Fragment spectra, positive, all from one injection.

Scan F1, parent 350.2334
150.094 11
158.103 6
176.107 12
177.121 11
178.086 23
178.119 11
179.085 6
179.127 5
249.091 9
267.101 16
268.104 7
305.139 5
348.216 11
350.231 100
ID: Best ion formula, uncertain: C20H32NO4+. RT 3.8 min.

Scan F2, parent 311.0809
92.050 16 C6H6N+ (piece *c1ccc(N)cc1)
108.045 40 C6H6NO+
127.051 4 C5H7N2O2+ (loss of C7H8N2O2S)
141.054 5
154.061 11 C6H8N3O2+ (piece *Nc1cc(OC)nc(OC)n1)
155.069 6
156.011 32 C6H6NO2S+ (piece *S(=O)(=O)c1ccc(N)cc1)
156.077 100 C6H10N3O2+ (piece *Nc1cc(OC)nc(OC)n1)
157.080 7
173.058 9
218.023 8 C6H8N3O4S+ (piece *S(=O)(=O)Nc1cc(OC)nc(OC)n1)
230.080 4
245.103 10 C12H13N4O2+ (loss of H2O2S)
311.081 13 precursor
ID: [M+H]+ of C12H14N4O4S, probably Sulfadimethoxine, COc1cc(NS(=O)(=O)c2ccc(N)cc2)nc(OC)n1. Likely class: Benzene and substituted derivatives. Estimated probability 0.79. RT 3.9 min.
Ranked candidates for C12H14N4O4S [M+H]+: 0.79 Sulfadimethoxine, COc1cc(NS(=O)(=O)c2ccc(N)cc2)nc(OC)n1 | 0.09 sulphamoprine, COc1cc(OC)nc(NS(=O)(=O)c2ccc(N)cc2)n1 | 0.05 Sulfadoxine, COc1ncnc(NS(=O)(=O)c2ccc(N)cc2)c1OC | 0.07 not listed

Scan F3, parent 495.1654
251.068 9
259.087 11
277.092 9 C11H17O8+
333.064 20
368.141 6
395.127 24 C26H19O4+ (loss of CH8O5)
413.136 27
414.144 9
423.122 100 C27H19O5+ (loss of H8O4)
424.126 28
425.128 8
441.137 8
459.141 8
460.149 9
ID: Best ion formula, uncertain: C27H27O9+. This ion alone may not settle the call. Estimated probability 0.78. RT 3.9 min.

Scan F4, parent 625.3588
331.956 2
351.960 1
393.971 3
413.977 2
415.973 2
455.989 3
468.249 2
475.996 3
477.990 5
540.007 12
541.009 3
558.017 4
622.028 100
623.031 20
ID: Ion formula C34H49N4O7+; adduct and structure open. This scan alone may not settle the call. Much of the strong signal is not assigned to this ion. RT 4.2 min.

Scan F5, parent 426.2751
83.088 3
122.096 12
126.090 4
136.112 3
150.091 3
180.102 5 C10H14NO2+
272.152 7
273.157 4
284.168 3
300.184 20 C18H24N2O2+•
301.192 100 C18H25N2O2+ (loss of C7H11NO)
302.195 22
303.174 4 C22H23O+ (loss of C3H13N3O2)
426.274 50 precursor
ID: Best ion formula, uncertain: C25H36N3O3+. Estimated probability 0.69. RT 4.4 min.

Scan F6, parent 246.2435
88.076 7 C4H10NO+ (loss of C10H22O)
106.086 8 C4H12NO2+ (loss of C10H20)
148.089 5
221.064 12
228.233 19 C14H30NO+ (loss of H2O)
244.208 10
246.243 100 precursor
ID: Ion formula C14H32NO2+; adduct and structure open. Estimated probability 0.96. RT 4.5 min.
Ranked candidates for C14H28O2 [M+NH4]+: 0.30 Myristic acid, CCCCCCCCCCCCCC(=O)O | 0.70 not listed

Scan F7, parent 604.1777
197.076 2 C14H10F+
199.076 2 C13H11O2+
505.136 3 C26H19F6N2O2+ (loss of C3H5N3O)
515.150 3
545.160 13 C27H22F5N4O3+ (loss of C2H2FN)
546.162 5
549.159 3
562.125 4
564.146 19 C26H20F6N5O3+ (loss of C3H4)
565.151 4
566.148 2
589.155 6 C28H21F6N5O3+•
602.184 8
604.176 100 precursor
ID: Best ion formula, uncertain: C29H24F6N5O3+. Estimated probability 0.71. RT 4.9 min.
Ranked candidates for C29H23F6N5O3 [M+H]+: 0.32 Atogepant, CC1C(c2c(F)ccc(F)c2F)CC(NC(=O)c2cnc3c(c2)CC2(C3)C(=O)Nc3ncccc32)C(=O)N1CC(F)(F)F | 0.68 not listed

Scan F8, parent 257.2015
122.097 15 C8H12N+ (loss of C9H13N)
134.097 54 C9H12N+ (loss of C8H13N)
135.101 7
136.112 16 C9H14N+ (loss of C8H11N)
172.112 9 C12H14N+ (loss of C5H11N)
198.116 50
199.122 16
212.131 19
213.139 99 C14H17N2+ (loss of C3H8)
214.142 14
227.155 46 C15H19N2+ (loss of C2H6)
228.161 21
229.168 7
257.202 100 precursor
ID: [M+H]+ of C17H24N2; a weak lead is CCC1=C(C)C(=Cc2[nH]c(C)c(CC)c2C)N=C1C or something close to it. Estimated probability 0.52. RT 5.1 min.
Ranked candidates for C17H24N2 [M+H]+: 0.31 CCC1=C(C)C(=Cc2[nH]c(C)c(CC)c2C)N=C1C | 0.14 CCC1=C(C)C(C)=NC1=Cc1[nH]c(C)c(CC)c1C | 0.06 CCC1=C(CC)C(=Cc2[nH]cc(CC)c2CC)N=C1 | 0.04 CCC1=C(C)C(C)=NC1=Cc1[nH]c(C)c(C)c1CC | 0.45 not listed

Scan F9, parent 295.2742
81.071 2
95.059 5
96.068 7
97.992 2
105.071 2
108.068 3
109.076 11 C6H9N2+ (loss of C12H26O)
121.102 2
137.101 2
151.123 3
195.101 2
277.263 100 C18H33N2+ (loss of H2O)
278.268 10
279.268 2
ID: Likely formula C18H34N2O ([M+H]+, ion C18H35N2O+). Estimated probability 0.82. RT 5.9 min.

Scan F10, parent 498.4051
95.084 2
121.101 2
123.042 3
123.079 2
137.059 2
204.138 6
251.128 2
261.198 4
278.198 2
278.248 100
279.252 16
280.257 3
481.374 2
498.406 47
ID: Tentative formulas, best first: C31H52N3O2+ (score 0.21, explains 55%). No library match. RT 5.9 min.

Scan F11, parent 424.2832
81.068 2
84.080 3
137.057 2
142.026 3
155.011 6 C3H8O5P+
237.110 3
252.269 100 C17H34N+ (loss of C3H9O6P)
253.271 17
254.274 2
270.279 32 C17H36NO+ (loss of C3H7O5P)
271.284 4
350.246 6 C17H37NO4P+ (loss of C3H6O2)
406.271 4
424.284 7 precursor
ID: Likely formula C20H42NO6P ([M+H]+, ion C20H43NO6P+). Likely class: Glycerophospholipids. Estimated probability 0.89. RT 6.2 min.

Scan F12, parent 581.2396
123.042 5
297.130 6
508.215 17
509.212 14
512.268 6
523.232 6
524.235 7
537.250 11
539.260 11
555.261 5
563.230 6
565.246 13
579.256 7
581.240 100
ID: Best ion formula, uncertain: C33H33N4O6+. RT 6.4 min.

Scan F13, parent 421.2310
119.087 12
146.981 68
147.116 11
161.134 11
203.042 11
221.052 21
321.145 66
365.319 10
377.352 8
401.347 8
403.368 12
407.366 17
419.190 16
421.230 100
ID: Formula: undetermined. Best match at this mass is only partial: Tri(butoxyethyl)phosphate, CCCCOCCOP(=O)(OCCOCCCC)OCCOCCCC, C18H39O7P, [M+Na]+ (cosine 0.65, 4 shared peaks). RT 6.7 min.

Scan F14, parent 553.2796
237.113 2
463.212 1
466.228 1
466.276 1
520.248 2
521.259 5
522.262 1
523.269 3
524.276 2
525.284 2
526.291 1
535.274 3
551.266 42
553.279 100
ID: Best ion formula, uncertain: C30H42NaO8+. This scan alone may not settle the call. RT 6.8 min.

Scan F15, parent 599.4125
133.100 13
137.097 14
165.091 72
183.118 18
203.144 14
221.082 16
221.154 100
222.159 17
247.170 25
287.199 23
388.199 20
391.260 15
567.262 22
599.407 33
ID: Formula: undetermined. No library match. RT 6.9 min.

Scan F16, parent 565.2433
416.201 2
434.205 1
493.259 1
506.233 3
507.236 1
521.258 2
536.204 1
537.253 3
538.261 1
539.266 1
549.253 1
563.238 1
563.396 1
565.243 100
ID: Best ion formula, uncertain: C33H33N4O5+. This scan alone may not settle the call. RT 6.9 min.

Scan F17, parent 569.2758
440.258 1
449.199 1
451.244 1
478.236 5
479.244 12 C30H31N4O2+ (loss of C3H6O3)
480.247 3
523.270 3 C32H35N4O3+ (loss of CH2O2)
540.240 1 C31H32N4O5+•
541.278 2
551.265 5 C33H35N4O4+ (loss of H2O)
552.267 2
566.246 1
567.258 2
569.275 100 precursor
ID: Best ion formula, uncertain: C33H37N4O5+. This scan alone may not settle the call. Estimated probability 0.77. RT 7.1 min.

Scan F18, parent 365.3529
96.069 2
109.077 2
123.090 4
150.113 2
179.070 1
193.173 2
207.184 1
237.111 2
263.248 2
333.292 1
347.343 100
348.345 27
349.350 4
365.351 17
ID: Neutral losses: H2O to 347.343. Tentative formulas, best first: C23H45N2O+ (score 0.91, explains 41%). The first would be C23H44N2O as [M+H]+. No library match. RT 7.1 min.

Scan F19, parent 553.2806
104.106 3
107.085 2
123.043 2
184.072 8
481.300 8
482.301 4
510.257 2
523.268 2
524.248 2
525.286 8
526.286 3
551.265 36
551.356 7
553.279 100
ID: Neutral losses: CO to 525.286. Small ions: 107.085 C8H11+. Formula: undetermined. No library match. RT 7.3 min.

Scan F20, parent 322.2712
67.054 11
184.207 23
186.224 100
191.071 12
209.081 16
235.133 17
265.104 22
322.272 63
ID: Ion formula C18H37NNaO2+; adduct and structure open. This ion alone may not settle the call. RT 7.4 min.

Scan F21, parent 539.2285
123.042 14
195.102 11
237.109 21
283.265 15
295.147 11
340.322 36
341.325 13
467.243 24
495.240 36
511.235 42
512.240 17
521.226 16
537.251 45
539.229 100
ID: Neutral losses: CO to 511.235, CO2 to 495.240. Formula: undetermined. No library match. RT 7.4 min.

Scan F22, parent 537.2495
408.230 3
435.184 2
440.221 4
464.221 26
465.224 10
466.229 2
477.227 2 C30H29N4O2+ (loss of C2H4O2)
478.235 2
481.260 2 C30H33N4O2+ (loss of C2O2)
509.255 7 C31H33N4O3+ (loss of CO)
510.258 2
519.239 3 C32H31N4O3+ (loss of H2O)
522.226 2
537.249 100 precursor
ID: Likely formula C32H32N4O4 ([M+H]+, ion C32H33N4O4+). Likely class: Tetrapyrroles and derivatives. Estimated probability 0.81. RT 7.5 min.
Ranked candidates for C32H32N4O4 [M+H]+: 0.10 C=Cc1c(C)c2cc3nc(cc4[nH]c(cc5nc(cc1[nH]2)C(C)=C5CC)c(C)c4C(=O)O)C(CCC(=O)O)=C3C | 0.06 CCC1=C(C)C2=CC3=NC(=CC4=NC(=CC5=NC(=CC1=N2)C(C)=C5)C(C)=C4CCC(=O)O)C(CCC(=O)O)=C3C | 0.84 not listed

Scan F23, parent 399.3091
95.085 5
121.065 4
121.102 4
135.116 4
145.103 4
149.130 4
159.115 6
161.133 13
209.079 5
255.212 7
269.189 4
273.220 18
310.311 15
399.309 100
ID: Small ions: 161.133 C12H17+, 135.116 C10H15+, 121.102 C9H13+, 95.085 C7H11+. Formula: undetermined. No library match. RT 7.5 min.

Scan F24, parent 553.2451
436.226 3 C30H30NO2+ (loss of C2H3N3O3)
463.250 6 C30H31N4O+ (loss of C2H2O4)
481.260 15 C30H33N4O2+ (loss of C2O3)
482.264 5
507.238 3 C31H31N4O3+ (loss of CH2O2)
509.254 29 C31H33N4O3+ (loss of CO2)
510.257 10
511.258 3
524.242 5 C31H32N4O4+•
525.249 26 C31H33N4O4+ (loss of CO)
526.254 10
535.237 6 C32H31N4O4+ (loss of H2O)
551.266 15
553.244 100 precursor
ID: Likely formula C32H32N4O5 ([M+H]+, ion C32H33N4O5+). Estimated probability 0.78. RT 7.6 min.

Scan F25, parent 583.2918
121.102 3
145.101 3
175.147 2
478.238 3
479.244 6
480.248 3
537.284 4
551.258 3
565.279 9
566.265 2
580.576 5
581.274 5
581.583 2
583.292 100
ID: Neutral losses: NH3 to 566.265. Tentative formulas, best first: C34H39N4O5+ (score 0.80, explains 68%). The first would be C34H38N4O5 as [M+H]+. If C34H39N4O5+: fragments: 566.265 C34H36N3O5+, 565.279 C34H37N4O4+, 537.284 C33H37N4O3+, 479.244 C30H31N4O2+, 478.238 C32H32NO3+, 145.101 C11H13+, 121.102 C9H13+. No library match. RT 7.8 min.

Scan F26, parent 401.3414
105.072 13
121.063 17
123.043 10
133.101 10 C10H13+
135.119 9
145.102 9 C11H13+
147.116 28 C11H15+
159.118 13 C12H15+
161.134 29 C12H17+
173.133 12 C13H17+
255.211 100 C19H27+ (loss of C8H18O2)
256.210 16
273.221 49 C19H29O+ (loss of C8H16O)
310.312 9
ID: Likely formula C27H44O2 ([M+H]+, ion C27H45O2+). Likely class: Steroids and steroid derivatives. Estimated probability 0.75. RT 7.8 min.
Ranked candidates: 0.28 C=C(C)CCC1OC2CC3C4CCC5CC(O)CCC5(C)C4CCC3(C)C2C1C as [M+H]+ | 0.06 CC(CO)CCC1OC2CC3C4CCC5CC(O)CCC5(C)C4CCC3(C)C2C1C as [M+H-H2O]+ | 0.05 CC(CO)CCC1OC2CC3C4CC=C5CCCCC5(C)C4CCC3(C)C2C1C as [M+H]+ | 0.04 Sapogenins, CC1CCC2(OC1)OC1CC3C4CCC5CCCCC5(C)C4CCC3(C)C1C2C as [M+H]+ | 0.57 not listed

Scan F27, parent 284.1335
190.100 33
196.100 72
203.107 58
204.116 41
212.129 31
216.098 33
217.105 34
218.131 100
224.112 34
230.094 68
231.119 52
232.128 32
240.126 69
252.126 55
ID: Neutral losses: C2H4O2 to 224.112. Formula: undetermined. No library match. RT 7.8 min.

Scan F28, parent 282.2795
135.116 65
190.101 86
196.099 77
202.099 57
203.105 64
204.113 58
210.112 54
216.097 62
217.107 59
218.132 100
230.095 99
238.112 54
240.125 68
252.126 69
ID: Best ion formula, uncertain: C18H36NO+. Much of the strong signal is not assigned to this ion. RT 7.9 min.

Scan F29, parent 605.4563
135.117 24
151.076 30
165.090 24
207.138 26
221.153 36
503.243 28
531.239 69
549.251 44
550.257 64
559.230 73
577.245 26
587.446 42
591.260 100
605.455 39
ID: Neutral losses: H2O to 587.446. Small ions: 135.117 C10H15+. Formula: undetermined. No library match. RT 7.9 min.

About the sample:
Sample origin: Ceratotherium simum simum
Acquired on: maXis
Preparation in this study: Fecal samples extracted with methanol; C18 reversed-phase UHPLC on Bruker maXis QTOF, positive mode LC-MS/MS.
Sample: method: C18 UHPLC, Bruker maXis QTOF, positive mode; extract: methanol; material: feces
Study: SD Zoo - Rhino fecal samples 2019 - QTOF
